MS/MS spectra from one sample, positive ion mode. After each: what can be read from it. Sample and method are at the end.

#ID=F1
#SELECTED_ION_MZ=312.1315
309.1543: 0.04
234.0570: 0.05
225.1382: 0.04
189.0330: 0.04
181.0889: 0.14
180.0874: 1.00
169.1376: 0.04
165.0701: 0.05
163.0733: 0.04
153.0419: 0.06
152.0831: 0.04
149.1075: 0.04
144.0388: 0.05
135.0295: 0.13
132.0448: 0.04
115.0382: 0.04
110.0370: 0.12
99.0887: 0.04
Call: Formula candidates: C17H18N3O3+ 0.80. If right, neutral C17H17N3O3, [M+H]+. Assuming C17H18N3O3+: main product ions: 225.1382 C15H17N2+, 165.0701 C13H9+, 149.1075 C9H13N2+, 144.0388 C4H6N3O3+, 132.0448 C8H6NO+. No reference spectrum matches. Retention time: 137 s.

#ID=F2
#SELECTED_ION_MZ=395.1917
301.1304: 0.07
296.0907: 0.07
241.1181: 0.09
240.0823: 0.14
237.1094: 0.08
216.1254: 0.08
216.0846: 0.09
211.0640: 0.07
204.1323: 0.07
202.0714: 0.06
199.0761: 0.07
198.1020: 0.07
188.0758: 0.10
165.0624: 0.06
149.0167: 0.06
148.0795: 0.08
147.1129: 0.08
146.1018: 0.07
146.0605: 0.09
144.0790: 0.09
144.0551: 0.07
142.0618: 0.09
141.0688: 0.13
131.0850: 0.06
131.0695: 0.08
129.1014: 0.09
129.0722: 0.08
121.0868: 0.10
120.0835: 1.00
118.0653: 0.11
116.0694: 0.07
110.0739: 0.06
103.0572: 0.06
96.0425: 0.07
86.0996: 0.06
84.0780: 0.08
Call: By mass alone: 131.0850 C10H11+, 118.0653 C8H8N+, 116.0694 C5H10NO2+. Formula: undetermined. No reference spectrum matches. Retention time: 195 s.

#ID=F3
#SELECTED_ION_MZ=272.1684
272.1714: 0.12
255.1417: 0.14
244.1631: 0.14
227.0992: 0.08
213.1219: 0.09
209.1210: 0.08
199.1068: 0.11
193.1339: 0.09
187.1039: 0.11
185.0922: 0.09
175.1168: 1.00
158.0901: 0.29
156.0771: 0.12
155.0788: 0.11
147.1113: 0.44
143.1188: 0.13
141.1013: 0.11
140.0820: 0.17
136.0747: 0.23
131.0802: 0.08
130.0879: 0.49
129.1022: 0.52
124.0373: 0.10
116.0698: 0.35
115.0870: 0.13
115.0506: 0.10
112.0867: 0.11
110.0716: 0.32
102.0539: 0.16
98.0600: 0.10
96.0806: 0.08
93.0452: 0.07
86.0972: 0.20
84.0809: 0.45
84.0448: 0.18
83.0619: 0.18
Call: Mass differences fit NH3 to 255.1417. By mass alone: 147.1113 C6H15N2O2+, 131.0802 C5H11N2O2+, 116.0698 C5H10NO2+, 115.0870 C5H11N2O+, 102.0539 C4H8NO2+, 96.0806 C6H10N+, 86.0972 C5H12N+, 84.0809 C5H10N+, 84.0448 C4H6NO+. Often a marker: 86.0972 (leucine or isoleucine immonium), 84.0809 (lysine or pipecolate immonium), 84.0448 (glutamate or glutamine fragment); isomers are possible. Formula: undetermined. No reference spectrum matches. Retention time: 226 s.

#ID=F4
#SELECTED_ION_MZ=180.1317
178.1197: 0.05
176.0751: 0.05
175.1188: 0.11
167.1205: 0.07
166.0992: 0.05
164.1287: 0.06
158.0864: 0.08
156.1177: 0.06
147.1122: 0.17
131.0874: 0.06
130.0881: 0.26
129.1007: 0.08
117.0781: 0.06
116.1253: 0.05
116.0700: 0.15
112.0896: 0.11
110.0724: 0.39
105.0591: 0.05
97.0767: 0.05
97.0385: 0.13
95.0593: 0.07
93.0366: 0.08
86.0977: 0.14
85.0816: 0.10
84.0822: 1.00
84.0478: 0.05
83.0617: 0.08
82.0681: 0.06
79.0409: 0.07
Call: Formula: undetermined. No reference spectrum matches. Retention time: 227 s.

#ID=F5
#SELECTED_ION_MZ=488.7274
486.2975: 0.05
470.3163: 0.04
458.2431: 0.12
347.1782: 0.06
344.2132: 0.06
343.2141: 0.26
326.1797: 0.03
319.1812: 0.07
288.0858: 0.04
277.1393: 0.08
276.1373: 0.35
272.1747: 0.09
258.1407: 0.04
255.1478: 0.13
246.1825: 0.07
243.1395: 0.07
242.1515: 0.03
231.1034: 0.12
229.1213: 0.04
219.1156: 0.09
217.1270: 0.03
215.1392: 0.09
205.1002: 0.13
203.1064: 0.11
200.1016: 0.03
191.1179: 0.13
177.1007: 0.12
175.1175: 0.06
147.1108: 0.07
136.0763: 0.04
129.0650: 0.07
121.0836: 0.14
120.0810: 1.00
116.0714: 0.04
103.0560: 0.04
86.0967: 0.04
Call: By mass alone: 129.0650 C5H9N2O2+, 120.0810 C8H10N+. Often a marker: 120.0810 (phenylalanine immonium); isomers are possible. Formula: undetermined. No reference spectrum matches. Retention time: 229 s.

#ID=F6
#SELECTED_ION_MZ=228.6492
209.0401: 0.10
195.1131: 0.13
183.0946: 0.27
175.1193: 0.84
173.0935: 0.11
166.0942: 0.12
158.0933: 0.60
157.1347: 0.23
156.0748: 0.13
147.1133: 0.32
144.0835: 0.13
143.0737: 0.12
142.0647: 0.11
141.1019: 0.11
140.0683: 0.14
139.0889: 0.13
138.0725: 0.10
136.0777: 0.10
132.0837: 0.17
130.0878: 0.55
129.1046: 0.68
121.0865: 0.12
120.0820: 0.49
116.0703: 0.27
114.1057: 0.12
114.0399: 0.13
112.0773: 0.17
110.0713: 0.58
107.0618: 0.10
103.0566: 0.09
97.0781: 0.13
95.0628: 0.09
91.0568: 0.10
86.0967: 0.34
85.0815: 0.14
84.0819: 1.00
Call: Formula: undetermined. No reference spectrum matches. Retention time: 230 s.

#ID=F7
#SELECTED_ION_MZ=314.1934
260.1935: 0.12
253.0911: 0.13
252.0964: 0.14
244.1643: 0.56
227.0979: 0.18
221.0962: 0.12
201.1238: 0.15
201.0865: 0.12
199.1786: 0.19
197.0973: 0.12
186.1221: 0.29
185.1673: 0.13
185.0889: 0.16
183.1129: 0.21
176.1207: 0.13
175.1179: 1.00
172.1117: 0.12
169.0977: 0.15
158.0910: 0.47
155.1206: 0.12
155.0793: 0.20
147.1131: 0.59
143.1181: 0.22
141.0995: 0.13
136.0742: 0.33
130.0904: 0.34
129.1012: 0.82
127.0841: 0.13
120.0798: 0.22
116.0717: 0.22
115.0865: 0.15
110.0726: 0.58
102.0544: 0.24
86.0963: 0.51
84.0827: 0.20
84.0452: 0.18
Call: Ion formula probably C16H28NO5+. The call may need more than this one scan. Much of the strong signal is not assigned to this ion. Retention time: 230 s.

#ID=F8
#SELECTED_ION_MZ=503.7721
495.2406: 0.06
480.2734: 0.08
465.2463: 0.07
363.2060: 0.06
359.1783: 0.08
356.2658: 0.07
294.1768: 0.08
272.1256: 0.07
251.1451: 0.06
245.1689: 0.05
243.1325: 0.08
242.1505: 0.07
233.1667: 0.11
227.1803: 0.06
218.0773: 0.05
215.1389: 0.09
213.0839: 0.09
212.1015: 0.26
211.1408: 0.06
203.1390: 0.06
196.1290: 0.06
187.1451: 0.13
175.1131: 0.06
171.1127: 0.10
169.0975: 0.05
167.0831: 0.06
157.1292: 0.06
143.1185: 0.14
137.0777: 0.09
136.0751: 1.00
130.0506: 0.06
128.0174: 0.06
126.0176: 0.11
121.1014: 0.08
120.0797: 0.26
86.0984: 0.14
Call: By mass alone: 143.1185 C7H15N2O+, 126.0176 C5H4NO3+, 121.1014 C9H13+. Formula: undetermined. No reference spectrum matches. Retention time: 249 s.

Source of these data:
Organism or sample type: Mus musculus
MS platform: maXis
Preparation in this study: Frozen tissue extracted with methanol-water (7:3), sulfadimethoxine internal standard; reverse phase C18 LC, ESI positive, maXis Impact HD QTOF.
Run details: material: ileum; extract: methanol-water (7:3); method: C18 reverse phase, ESI positive, maXis Impact HD; treatment: gavage of phenylalanocholic, leucocholic and tyrosocholic acid mix; health: healthy; background: antibiotic treated (ampicillin, vancomycin, neomycin, metronidazole)
Project: Antibiotic Mice All Tissue
Repository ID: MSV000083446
